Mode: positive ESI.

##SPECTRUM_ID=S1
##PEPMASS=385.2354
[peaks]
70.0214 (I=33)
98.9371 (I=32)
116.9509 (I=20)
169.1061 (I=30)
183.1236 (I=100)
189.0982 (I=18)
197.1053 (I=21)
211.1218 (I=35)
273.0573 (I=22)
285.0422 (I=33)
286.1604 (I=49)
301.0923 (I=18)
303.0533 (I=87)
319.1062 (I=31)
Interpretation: No confident match or formula. Retention 133 s.

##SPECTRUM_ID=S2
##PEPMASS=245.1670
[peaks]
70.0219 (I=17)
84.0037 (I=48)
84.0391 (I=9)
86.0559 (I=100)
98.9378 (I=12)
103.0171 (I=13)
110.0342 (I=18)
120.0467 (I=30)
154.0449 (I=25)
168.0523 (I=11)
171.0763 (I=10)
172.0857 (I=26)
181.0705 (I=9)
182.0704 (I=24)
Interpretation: Not annotated. Retention 135 s.

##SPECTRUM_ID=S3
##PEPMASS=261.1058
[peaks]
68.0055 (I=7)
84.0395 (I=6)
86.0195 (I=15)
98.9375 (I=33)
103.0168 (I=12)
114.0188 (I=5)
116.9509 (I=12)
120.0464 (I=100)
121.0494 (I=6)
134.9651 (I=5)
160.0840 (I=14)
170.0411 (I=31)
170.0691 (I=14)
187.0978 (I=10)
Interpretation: Mass differences fit C3H9NO2 to 170.0411. Retention 144 s.

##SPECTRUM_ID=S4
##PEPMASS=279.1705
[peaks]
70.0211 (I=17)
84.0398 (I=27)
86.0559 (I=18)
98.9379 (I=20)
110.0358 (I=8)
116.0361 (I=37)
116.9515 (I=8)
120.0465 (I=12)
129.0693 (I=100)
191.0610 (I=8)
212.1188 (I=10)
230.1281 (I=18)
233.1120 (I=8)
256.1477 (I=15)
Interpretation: By mass alone: 129.0693 C10H9+. Candidate ion formulas, none certain: C15H23N2O3+ (29% of fragment height). Retention 145 s.

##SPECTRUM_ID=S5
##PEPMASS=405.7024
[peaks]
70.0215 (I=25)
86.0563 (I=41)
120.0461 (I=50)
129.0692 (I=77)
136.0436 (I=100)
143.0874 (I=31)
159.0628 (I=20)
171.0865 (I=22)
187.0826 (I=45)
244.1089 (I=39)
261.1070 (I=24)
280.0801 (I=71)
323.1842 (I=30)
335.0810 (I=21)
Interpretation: By mass alone: 129.0692 C10H9+. Retention 146 s.

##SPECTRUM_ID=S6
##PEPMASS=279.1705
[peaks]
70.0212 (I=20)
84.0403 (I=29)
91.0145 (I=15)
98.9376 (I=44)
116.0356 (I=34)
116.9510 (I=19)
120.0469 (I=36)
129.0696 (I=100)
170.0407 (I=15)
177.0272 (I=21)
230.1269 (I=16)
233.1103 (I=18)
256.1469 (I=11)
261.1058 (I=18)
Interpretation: By mass alone: 129.0696 C10H9+. Retention 147 s.

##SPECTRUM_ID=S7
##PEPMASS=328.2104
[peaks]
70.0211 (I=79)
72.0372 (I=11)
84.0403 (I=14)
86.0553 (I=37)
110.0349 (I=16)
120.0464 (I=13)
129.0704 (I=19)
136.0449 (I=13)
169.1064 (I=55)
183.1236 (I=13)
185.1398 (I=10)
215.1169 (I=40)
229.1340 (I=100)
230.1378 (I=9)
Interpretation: By mass alone: 129.0704 C10H9+, 110.0349 C4H4N3O+. Retention 149 s.

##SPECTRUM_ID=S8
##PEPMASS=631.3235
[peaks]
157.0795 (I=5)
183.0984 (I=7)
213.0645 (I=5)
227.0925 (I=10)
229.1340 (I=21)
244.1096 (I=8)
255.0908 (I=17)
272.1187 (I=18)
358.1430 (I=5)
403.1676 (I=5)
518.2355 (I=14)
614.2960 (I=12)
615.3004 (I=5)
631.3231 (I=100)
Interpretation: Mass differences fit NH3 to 614.2960. Candidate ion formulas, none certain: C25H51N4O12S+ (93% of fragment height). Retention 152 s.

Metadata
Organism: Paenibacillus
Instrument: impact HD
Preparation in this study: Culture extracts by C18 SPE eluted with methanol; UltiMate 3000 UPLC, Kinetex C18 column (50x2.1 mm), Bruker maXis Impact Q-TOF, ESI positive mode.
Sample metadata: time: 96 h; material: bacterial culture extract; medium: BHI
Data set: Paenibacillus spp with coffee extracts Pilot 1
Keywords: Paenibacillus, Coffee
